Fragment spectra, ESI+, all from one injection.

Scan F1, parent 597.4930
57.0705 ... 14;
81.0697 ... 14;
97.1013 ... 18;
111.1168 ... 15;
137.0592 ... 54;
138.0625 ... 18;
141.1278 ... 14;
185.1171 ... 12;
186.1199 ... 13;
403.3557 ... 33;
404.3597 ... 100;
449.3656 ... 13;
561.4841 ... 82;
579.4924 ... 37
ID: Small ions: 141.1278 C9H17O+, 111.1168 C8H15+, 97.1013 C7H13+, 81.0697 C6H9+.

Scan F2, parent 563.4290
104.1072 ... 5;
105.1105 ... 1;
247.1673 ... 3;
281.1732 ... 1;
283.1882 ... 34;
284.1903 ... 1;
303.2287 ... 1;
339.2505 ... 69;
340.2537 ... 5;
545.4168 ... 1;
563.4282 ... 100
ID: Tentative composition C32H60NaO6+.
Peaks: 283.1882 C14H28NaO4+; 339.2505 C18H36NaO4+; 563.4282 precursor

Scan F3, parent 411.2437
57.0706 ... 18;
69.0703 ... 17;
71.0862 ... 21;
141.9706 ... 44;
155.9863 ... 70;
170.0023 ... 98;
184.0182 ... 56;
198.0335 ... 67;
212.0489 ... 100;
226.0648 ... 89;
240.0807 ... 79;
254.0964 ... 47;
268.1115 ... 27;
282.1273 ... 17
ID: Small ions: 69.0703 C5H9+.

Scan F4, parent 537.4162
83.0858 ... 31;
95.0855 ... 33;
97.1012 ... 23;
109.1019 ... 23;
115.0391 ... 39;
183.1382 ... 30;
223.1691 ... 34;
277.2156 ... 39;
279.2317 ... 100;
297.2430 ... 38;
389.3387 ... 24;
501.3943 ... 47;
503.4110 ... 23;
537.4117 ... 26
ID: Tentative composition C32H57O6+.
Peaks: 83.0858 C6H11+; 95.0855 C7H11+; 97.1012 C7H13+; 109.1019 C8H13+; 115.0391 C5H7O3+; 183.1382 C11H19O2+; 223.1691 C14H23O2+; 277.2156 C18H29O2+; 279.2317 C18H31O2+; 297.2430 C18H33O3+; 501.3943 C32H53O4+ (2 H2O lost); 537.4117 precursor

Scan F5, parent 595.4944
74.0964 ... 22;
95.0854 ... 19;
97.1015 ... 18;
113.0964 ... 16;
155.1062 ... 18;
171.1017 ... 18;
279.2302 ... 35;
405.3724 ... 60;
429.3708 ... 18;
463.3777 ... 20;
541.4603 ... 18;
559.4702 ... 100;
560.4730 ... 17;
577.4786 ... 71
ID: Tentative composition C36H67O6+.
Peaks: 95.0854 C7H11+; 97.1015 C7H13+; 113.0964 C7H13O+; 155.1062 C9H15O2+; 171.1017 C9H15O3+; 405.3724 C27H49O2+; 463.3777 C29H51O4+; 541.4603 C36H61O3+ (3 H2O lost); 559.4702 C36H63O4+ (2 H2O lost)
Ranked candidates for C36H66O6 [M+H]+: CCCCCCC1C=CC(CCCCCCCC(=O)O)C(C(O)C(O)CCCCCCCC(=O)O)C1CCCCCC (in silico), p=13%; CCCCCCC(O)CC=CCCCCCCC(C(=O)O)C(=CCC(O)CCCCCC)CCCCCCCC(=O)O, p=4%; CCCCCCC(O)CC=CCCCCCCC(C(=O)O)C(=CCCCCCCCCO)CCCCCCCC(=O)O, p=4%; something else, p=79%

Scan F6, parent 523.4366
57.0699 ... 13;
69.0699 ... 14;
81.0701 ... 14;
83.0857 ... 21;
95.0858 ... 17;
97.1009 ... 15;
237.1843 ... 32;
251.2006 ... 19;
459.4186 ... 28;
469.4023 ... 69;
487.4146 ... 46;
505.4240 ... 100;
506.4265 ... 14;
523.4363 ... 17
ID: Tentative composition C32H59O5+.
Peaks: 57.0699 C4H9+; 69.0699 C5H9+; 81.0701 C6H9+; 83.0857 C6H11+; 95.0858 C7H11+; 97.1009 C7H13+; 237.1843 C15H25O2+; 251.2006 C16H27O2+; 459.4186 C31H55O2+ (CH2O2 + H2O lost); 469.4023 C32H53O2+ (3 H2O lost); 487.4146 C32H55O3+ (2 H2O lost); 505.4240 C32H57O4+ (H2O lost); 523.4363 precursor

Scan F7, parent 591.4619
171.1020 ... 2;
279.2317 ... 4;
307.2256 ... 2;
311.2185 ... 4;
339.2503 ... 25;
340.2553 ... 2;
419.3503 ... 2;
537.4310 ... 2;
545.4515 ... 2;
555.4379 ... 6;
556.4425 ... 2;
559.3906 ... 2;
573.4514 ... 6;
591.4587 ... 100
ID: Mass differences fit H2O to 573.4514.

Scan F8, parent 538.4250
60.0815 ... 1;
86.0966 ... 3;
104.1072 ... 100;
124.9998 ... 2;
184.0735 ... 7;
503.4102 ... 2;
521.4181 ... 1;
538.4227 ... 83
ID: C28H61NO6P+; most likely C28H60NO6P as [M+H]+. No structure assigned. Likely class: Glycerophospholipids.
Peaks: 104.1072 C5H14NO+; 184.0735 C5H15NO4P+; 538.4227 precursor

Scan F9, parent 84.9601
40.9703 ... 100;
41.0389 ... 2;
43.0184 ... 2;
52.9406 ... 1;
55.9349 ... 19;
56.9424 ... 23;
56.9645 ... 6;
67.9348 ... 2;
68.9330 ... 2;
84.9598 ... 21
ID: Likely inorganic or metal-containing ion.

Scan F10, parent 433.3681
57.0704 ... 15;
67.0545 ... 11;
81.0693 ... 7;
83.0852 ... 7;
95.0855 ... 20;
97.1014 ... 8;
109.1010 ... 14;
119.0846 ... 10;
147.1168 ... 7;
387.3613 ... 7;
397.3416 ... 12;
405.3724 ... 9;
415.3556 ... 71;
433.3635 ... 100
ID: Mass differences fit CO to 405.3724, CH2O2 to 387.3613. Small ions: 147.1168 C11H15+, 109.1010 C8H13+, 97.1014 C7H13+, 95.0855 C7H11+, 83.0852 C6H11+, 67.0545 C5H7+.

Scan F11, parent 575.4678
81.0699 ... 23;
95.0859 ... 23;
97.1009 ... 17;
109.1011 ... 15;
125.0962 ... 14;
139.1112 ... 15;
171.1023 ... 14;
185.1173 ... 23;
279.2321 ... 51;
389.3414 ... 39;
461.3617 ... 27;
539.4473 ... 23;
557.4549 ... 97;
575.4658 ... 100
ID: Tentative composition C36H63O5+.
Peaks: 81.0699 C6H9+; 95.0859 C7H11+; 97.1009 C7H13+; 109.1011 C8H13+; 125.0962 C8H13O+; 139.1112 C9H15O+; 171.1023 C9H15O3+; 185.1173 C10H17O3+; 279.2321 C18H31O2+; 389.3414 C26H45O2+; 461.3617 C29H49O4+; 557.4549 C36H61O4+ (H2O lost); 575.4658 precursor

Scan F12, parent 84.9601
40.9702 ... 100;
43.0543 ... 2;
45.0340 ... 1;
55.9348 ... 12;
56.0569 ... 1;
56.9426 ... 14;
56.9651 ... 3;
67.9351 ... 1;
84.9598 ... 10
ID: Likely inorganic or metal-containing ion.

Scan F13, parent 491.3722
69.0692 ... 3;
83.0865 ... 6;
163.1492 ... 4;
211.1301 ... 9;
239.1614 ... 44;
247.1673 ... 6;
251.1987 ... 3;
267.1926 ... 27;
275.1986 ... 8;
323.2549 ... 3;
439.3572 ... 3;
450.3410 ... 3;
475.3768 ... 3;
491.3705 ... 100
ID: Unknown.

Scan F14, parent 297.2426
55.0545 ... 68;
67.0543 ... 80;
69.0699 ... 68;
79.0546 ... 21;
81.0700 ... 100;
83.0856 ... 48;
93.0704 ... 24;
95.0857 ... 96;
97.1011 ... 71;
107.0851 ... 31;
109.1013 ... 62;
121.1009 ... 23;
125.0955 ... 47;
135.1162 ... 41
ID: Tentatively the lipid FA 18:1;O2 (C18H34O4, [M+H-H2O]+).
Peaks: 55.0545 C4H7+; 67.0543 C5H7+; 69.0699 C5H9+; 79.0546 C6H7+; 81.0700 C6H9+; 83.0856 C6H11+; 93.0704 C7H9+; 95.0857 C7H11+; 97.1011 C7H13+; 107.0851 C8H11+; 109.1013 C8H13+; 121.1009 C9H13+; 125.0955 C8H13O+; 135.1162 C10H15+

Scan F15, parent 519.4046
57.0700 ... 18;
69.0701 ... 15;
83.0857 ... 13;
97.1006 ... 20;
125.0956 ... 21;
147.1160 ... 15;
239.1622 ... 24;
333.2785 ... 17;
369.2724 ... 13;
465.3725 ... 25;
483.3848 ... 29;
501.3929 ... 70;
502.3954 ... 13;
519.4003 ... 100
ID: Mass differences fit H2O to 501.3929, 3 H2O to 465.3725. Small ions: 125.0956 C8H13O+, 83.0857 C6H11+, 69.0701 C5H9+, 57.0700 C4H9+.

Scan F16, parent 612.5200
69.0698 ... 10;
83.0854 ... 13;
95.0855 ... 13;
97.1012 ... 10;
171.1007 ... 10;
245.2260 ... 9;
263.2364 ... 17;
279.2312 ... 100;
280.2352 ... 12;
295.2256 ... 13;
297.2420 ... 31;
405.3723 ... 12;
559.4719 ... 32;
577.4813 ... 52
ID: C36H70NO6+; most likely C36H66O6 as [M+NH4]+. No structure assigned.
Peaks: 69.0698 C5H9+; 83.0854 C6H11+; 95.0855 C7H11+; 97.1012 C7H13+; 171.1007 C9H15O3+; 245.2260 C18H29+; 263.2364 C18H31O+; 279.2312 C18H31O2+; 297.2420 C18H33O3+; 405.3723 C27H49O2+; 559.4719 C36H63O4+ (2 H2O + NH3 lost); 577.4813 C36H65O5+ (H2O + NH3 lost)

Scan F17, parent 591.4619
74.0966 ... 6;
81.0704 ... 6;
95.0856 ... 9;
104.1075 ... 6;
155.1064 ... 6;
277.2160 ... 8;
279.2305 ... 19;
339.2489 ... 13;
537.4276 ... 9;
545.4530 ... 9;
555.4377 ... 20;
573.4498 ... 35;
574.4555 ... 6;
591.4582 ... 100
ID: Mass differences fit H2O to 573.4498. Small ions: 155.1064 C9H15O2+, 95.0856 C7H11+, 74.0966 C4H12N+.

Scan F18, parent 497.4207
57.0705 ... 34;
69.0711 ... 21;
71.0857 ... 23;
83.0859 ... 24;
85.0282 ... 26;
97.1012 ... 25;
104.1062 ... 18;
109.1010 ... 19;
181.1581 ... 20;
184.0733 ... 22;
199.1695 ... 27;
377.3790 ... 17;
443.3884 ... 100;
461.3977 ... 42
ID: Mass differences fit 2 H2O to 461.3977, 3 H2O to 443.3884. Small ions: 109.1010 C8H13+, 97.1012 C7H13+, 85.0282 C4H5O2+, 83.0859 C6H11+, 71.0857 C5H11+.

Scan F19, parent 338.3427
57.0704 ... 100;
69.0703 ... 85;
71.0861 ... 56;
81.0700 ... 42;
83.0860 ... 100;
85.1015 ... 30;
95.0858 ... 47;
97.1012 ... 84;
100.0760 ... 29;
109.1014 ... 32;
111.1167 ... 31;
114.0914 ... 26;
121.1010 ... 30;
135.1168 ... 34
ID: C22H44NO+; most likely C22H43NO as [M+H]+. No structure assigned. Likely class: Fatty Acyls.
Peaks: 57.0704 C4H9+; 69.0703 C5H9+; 71.0861 C5H11+; 81.0700 C6H9+; 83.0860 C6H11+; 85.1015 C6H13+; 95.0858 C7H11+; 97.1012 C7H13+; 100.0760 C5H10NO+; 109.1014 C8H13+; 111.1167 C8H15+; 114.0914 C6H12NO+; 121.1010 C9H13+; 135.1168 C10H15+

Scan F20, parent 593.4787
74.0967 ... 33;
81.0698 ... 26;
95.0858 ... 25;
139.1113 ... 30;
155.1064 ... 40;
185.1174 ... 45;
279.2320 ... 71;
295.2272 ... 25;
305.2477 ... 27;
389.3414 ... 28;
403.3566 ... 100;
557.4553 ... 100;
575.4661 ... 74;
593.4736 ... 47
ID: Tentative composition C36H65O6+.
Peaks: 81.0698 C6H9+; 95.0858 C7H11+; 139.1113 C9H15O+; 155.1064 C9H15O2+; 185.1174 C10H17O3+; 279.2320 C18H31O2+; 295.2272 C18H31O3+; 305.2477 C20H33O2+; 389.3414 C26H45O2+; 403.3566 C27H47O2+; 557.4553 C36H61O4+ (2 H2O lost); 575.4661 C36H63O5+ (H2O lost); 593.4736 precursor

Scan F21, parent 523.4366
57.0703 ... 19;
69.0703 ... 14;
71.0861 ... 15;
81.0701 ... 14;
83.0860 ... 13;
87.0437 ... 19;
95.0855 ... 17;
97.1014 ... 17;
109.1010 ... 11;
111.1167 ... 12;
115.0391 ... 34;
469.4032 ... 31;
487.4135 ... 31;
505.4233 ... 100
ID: Mass differences fit 2 H2O to 487.4135, 3 H2O to 469.4032. Small ions: 115.0391 C5H7O3+, 111.1167 C8H15+, 109.1010 C8H13+, 97.1014 C7H13+, 95.0855 C7H11+, 87.0437 C4H7O2+, 81.0701 C6H9+, 69.0703 C5H9+, 57.0703 C4H9+.

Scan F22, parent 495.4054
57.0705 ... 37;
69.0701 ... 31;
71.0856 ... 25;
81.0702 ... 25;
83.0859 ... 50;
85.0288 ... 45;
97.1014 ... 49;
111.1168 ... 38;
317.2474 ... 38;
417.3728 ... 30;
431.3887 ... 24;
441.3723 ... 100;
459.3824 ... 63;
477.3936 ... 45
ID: Tentative composition C30H55O5+. A better scan would help confirm this.
Peaks: 57.0705 C4H9+; 69.0701 C5H9+; 71.0856 C5H11+; 81.0702 C6H9+; 83.0859 C6H11+; 85.0288 C4H5O2+; 97.1014 C7H13+; 111.1168 C8H15+; 417.3728 C28H49O2+ (C2H6O3 lost); 431.3887 C29H51O2+ (CH2O2 + H2O lost); 441.3723 C30H49O2+ (3 H2O lost); 459.3824 C30H51O3+ (2 H2O lost); 477.3936 C30H53O4+ (H2O lost)

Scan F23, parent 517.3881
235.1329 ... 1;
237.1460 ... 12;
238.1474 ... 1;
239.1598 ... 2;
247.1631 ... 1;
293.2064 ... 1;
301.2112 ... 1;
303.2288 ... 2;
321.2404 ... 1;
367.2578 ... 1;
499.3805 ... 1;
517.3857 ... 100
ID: C30H54NaO5+; most likely C30H54O5 as [M+Na]+. No structure assigned. Another ion of the same compound would help confirm this.
Peaks: 235.1329 C14H19O3+; 237.1460 C12H22NaO3+; 303.2288 C18H32NaO2+; 321.2404 C18H34NaO3+; 517.3857 precursor

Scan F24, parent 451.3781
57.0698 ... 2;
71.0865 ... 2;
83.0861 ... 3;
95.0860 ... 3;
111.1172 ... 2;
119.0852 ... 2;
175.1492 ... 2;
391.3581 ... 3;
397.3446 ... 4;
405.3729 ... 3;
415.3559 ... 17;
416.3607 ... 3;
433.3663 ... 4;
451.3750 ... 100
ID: Mass differences fit H2O to 433.3663, 2 H2O to 415.3559, CH2O2 to 405.3729, 3 H2O to 397.3446. Formula candidates: C28H51O4+ (score 0.93, explains 49%). If C28H51O4+: fragment formulas: 433.3663 C28H49O3+, 415.3559 C28H47O2+, 405.3729 C27H49O2+, 119.0852 C9H11+, 111.1172 C8H15+, 95.0860 C7H11+, 83.0861 C6H11+, 57.0698 C4H9+.

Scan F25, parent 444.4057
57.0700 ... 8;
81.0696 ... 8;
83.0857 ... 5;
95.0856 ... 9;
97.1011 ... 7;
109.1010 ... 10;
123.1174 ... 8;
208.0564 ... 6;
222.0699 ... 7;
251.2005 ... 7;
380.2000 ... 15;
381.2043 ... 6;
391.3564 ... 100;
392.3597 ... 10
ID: Tentative composition C26H54NO4+.
Peaks: 57.0700 C4H9+; 81.0696 C6H9+; 83.0857 C6H11+; 95.0856 C7H11+; 97.1011 C7H13+; 109.1010 C8H13+; 123.1174 C9H15+; 391.3564 C26H47O2+ (2 H2O + NH3 lost)

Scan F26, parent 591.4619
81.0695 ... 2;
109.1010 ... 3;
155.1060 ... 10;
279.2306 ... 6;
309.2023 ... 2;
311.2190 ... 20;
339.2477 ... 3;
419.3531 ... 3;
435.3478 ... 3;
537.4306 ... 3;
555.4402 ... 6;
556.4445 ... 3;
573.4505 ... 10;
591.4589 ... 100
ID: Tentative composition C36H63O6+. The call may need more than this one scan.
Peaks: 81.0695 C6H9+; 109.1010 C8H13+; 155.1060 C9H15O2+; 435.3478 C27H47O4+; 537.4306 C36H57O3+ (3 H2O lost); 555.4402 C36H59O4+ (2 H2O lost); 573.4505 C36H61O5+ (H2O lost); 591.4589 precursor

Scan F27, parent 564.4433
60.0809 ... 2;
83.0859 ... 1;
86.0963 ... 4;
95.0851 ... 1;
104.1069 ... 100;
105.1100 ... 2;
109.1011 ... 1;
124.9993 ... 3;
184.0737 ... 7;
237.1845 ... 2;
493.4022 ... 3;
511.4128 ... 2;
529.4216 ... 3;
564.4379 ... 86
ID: Small ions: 104.1069 C5H14NO+. Possible markers: 104.1069 (choline). Formula candidates: C37H58NO3+ (score 0.17, explains 70%).

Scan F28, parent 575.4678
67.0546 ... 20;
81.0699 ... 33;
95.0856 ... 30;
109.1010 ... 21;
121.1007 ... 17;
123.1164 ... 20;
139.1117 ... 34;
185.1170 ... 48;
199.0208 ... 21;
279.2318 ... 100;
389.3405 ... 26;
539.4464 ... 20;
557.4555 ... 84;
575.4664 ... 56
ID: Tentative composition C36H63O5+. The call may need more than this one scan.
Peaks: 67.0546 C5H7+; 81.0699 C6H9+; 95.0856 C7H11+; 109.1010 C8H13+; 121.1007 C9H13+; 123.1164 C9H15+; 139.1117 C9H15O+; 185.1170 C10H17O3+; 279.2318 C18H31O2+; 389.3405 C26H45O2+; 539.4464 C36H59O3+ (2 H2O lost); 557.4555 C36H61O4+ (H2O lost); 575.4664 precursor

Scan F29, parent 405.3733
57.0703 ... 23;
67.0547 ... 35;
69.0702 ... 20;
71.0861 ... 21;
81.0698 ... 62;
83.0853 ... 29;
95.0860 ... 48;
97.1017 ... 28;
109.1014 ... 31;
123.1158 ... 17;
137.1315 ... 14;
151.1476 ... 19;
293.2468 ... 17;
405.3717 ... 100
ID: C27H49O2+; most likely C27H48O2 as [M+H]+. No structure assigned.
Peaks: 57.0703 C4H9+; 67.0547 C5H7+; 69.0702 C5H9+; 71.0861 C5H11+; 81.0698 C6H9+; 83.0853 C6H11+; 95.0860 C7H11+; 97.1017 C7H13+; 109.1014 C8H13+; 123.1158 C9H15+; 137.1315 C10H17+; 151.1476 C11H19+; 293.2468 C19H33O2+; 405.3717 precursor

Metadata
Species: Homo sapiens
Instrument: 6545 Q-TOF LC/MS
Sample metadata: dose: 50 uL injection
Dataset: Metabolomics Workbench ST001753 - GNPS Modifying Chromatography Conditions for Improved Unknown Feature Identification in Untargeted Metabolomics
